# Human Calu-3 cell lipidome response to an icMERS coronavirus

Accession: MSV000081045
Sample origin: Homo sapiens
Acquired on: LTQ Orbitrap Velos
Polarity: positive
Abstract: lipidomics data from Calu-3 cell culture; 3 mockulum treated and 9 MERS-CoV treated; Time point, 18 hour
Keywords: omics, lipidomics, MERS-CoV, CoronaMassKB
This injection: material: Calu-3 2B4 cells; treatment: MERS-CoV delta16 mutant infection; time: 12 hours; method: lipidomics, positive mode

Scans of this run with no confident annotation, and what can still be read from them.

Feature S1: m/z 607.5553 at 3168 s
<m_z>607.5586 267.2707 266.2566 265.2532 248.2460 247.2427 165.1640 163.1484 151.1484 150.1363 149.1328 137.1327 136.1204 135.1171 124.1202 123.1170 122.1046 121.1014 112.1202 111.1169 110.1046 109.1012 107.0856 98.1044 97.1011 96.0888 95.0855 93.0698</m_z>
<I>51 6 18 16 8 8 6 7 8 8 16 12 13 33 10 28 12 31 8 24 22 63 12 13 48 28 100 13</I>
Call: By mass alone: 165.1640 C12H21+, 163.1484 C12H19+, 151.1484 C11H19+, 149.1328 C11H17+, 137.1327 C10H17+, 135.1171 C10H15+, 123.1170 C9H15+, 121.1014 C9H13+, 111.1169 C8H15+, 109.1012 C8H13+, 107.0856 C8H11+, 97.1011 C7H13+, 95.0855 C7H11+, 93.0698 C7H9+. Ranked ion formulas (unconfirmed): C41H71N2O+, score 0.10.

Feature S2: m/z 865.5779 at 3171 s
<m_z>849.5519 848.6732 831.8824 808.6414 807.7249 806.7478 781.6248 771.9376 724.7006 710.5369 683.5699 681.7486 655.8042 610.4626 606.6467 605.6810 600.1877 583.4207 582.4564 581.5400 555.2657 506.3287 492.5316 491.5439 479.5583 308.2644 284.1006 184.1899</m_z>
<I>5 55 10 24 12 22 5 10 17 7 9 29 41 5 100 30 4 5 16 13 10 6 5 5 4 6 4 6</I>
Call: Tentative composition C45H86O13P+. Another ion of the same compound would help confirm this. Some main peaks are unassigned, so the spectrum may be mixed.

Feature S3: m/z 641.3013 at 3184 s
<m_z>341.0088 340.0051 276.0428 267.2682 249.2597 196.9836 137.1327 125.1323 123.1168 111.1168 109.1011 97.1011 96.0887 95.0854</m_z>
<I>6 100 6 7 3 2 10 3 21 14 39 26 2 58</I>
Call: By mass alone: 137.1327 C10H17+, 123.1168 C9H15+, 111.1168 C8H15+, 109.1011 C8H13+, 97.1011 C7H13+, 95.0854 C7H11+.

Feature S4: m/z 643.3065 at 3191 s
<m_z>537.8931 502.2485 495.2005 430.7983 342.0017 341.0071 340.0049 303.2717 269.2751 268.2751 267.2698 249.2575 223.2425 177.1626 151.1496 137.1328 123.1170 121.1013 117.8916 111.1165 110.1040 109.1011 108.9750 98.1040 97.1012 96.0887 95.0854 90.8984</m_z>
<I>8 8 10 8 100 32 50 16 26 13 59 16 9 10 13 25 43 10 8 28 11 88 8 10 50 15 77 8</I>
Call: By mass alone: 137.1328 C10H17+, 123.1170 C9H15+, 121.1013 C9H13+, 111.1165 C8H15+, 109.1011 C8H13+, 97.1012 C7H13+, 95.0854 C7H11+. Ranked ion formulas (unconfirmed): C28H52O14P+, score 0.37; C33H48NaO11+, score 0.12.

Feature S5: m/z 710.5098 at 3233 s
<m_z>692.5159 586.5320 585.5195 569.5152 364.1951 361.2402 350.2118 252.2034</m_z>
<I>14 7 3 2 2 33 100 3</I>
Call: Composition C40H73NO7P+; not identified further. Class: Glycerophospholipids. This scan alone may not settle the call.
Annotated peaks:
  350.2118 = C23H28NO2+
  361.2402 = C25H31NO+•

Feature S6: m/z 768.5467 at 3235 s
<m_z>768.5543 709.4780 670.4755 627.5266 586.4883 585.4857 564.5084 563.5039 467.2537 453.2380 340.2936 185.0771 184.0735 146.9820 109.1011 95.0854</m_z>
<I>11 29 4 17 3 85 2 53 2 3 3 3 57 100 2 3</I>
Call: Tentative composition C41H80NNaO8P+. Class: Glycerophospholipids.
Annotated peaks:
  146.9820 = C2H5NaO4P+
  585.4857 = C36H66NaO4+
  709.4780 = C38H71NaO8P+
  768.5543 = C41H80NNaO8P+ (precursor)

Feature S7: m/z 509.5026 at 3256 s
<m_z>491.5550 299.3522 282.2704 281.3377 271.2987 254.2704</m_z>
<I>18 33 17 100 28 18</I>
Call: Composition C32H65N2O2+; not identified further. This scan alone may not settle the call. Some main peaks are unassigned, so the spectrum may be mixed.

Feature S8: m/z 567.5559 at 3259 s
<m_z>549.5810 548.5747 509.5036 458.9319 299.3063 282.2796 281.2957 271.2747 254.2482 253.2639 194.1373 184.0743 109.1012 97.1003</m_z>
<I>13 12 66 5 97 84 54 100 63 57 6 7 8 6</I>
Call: Likely inorganic or metal-containing ion. This scan alone may not settle the call.

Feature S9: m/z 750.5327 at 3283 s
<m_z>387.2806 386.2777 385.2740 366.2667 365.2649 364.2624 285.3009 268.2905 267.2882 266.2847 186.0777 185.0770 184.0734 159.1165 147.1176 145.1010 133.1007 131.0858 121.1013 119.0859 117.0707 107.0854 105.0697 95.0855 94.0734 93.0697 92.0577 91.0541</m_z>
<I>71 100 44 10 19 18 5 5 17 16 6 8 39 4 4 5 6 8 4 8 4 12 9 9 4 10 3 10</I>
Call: By mass alone: 145.1010 C11H13+, 131.0858 C10H11+, 119.0859 C9H11+, 107.0854 C8H11+, 105.0697 C8H9+, 95.0855 C7H11+, 93.0697 C7H9+, 91.0541 C7H7+.

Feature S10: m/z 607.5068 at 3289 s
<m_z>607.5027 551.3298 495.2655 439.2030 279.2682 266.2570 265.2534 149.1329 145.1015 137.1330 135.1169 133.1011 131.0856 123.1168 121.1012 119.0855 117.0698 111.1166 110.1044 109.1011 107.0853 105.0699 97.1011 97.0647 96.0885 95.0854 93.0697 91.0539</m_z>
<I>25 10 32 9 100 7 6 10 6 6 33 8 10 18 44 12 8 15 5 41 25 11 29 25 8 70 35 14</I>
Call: Tentative composition C41H67O3+.
Annotated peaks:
  91.0539 = C7H7+
  93.0697 = C7H9+
  95.0854 = C7H11+
  97.0647 = C6H9O+
  97.1011 = C7H13+
  105.0699 = C8H9+
  107.0853 = C8H11+
  109.1011 = C8H13+
  111.1166 = C8H15+
  117.0698 = C9H9+
  119.0855 = C9H11+
  121.1012 = C9H13+
  123.1168 = C9H15+
  131.0856 = C10H11+
  133.1011 = C10H13+
  135.1169 = C10H15+
  137.1330 = C10H17+
  145.1015 = C11H13+
  149.1329 = C11H17+
  265.2534 = C18H33O+
  279.2682 = C19H35O+
  607.5027 = C41H67O3+ (precursor)

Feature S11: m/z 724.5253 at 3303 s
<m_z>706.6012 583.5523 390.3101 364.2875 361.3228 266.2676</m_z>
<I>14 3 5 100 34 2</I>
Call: Tentative composition C41H75NO7P+. This scan alone may not settle the call.

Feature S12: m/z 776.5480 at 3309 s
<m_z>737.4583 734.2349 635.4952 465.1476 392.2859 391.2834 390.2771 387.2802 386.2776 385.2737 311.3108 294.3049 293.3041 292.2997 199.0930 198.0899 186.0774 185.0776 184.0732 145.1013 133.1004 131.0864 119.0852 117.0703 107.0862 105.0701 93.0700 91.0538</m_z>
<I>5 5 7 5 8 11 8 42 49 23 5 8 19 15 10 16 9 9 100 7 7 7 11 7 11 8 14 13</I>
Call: Tentative composition C45H77NO7P+. The selected precursor is its M+2 isotope peak.

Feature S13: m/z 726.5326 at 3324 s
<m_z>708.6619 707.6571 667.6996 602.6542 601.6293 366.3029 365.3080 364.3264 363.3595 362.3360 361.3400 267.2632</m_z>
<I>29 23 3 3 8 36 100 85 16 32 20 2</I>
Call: Tentative composition C41H75NO7P+. The selected precursor is its M+2 isotope peak.

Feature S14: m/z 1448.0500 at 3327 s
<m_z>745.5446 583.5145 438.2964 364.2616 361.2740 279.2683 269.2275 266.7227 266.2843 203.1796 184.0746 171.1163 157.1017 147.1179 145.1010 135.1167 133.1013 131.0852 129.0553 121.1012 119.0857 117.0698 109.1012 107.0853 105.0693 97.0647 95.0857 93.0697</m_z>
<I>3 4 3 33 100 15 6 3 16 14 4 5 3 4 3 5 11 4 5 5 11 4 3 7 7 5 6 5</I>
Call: Likely the lipid PE O-36:5 (C41H74NO7P, [2M+H]+). Another ion of the same compound would help confirm this.
Annotated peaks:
  93.0697 = C7H9+
  95.0857 = C7H11+
  97.0647 = C6H9O+
  105.0693 = C8H9+
  107.0853 = C8H11+
  117.0698 = C9H9+
  119.0857 = C9H11+
  121.1012 = C9H13+
  129.0553 = C6H9O3+
  131.0852 = C10H11+
  133.1013 = C10H13+
  135.1167 = C10H15+
  171.1163 = C13H15+
  203.1796 = C15H23+
  266.2843 = C18H36N+
  279.2683 = C19H35O+
  361.2740 = C23H37O3+
  364.2616 = C18H39NO4P+

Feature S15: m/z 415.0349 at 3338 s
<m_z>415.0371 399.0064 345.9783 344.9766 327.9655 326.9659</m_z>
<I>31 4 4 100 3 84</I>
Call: Likely inorganic or metal-containing ion.
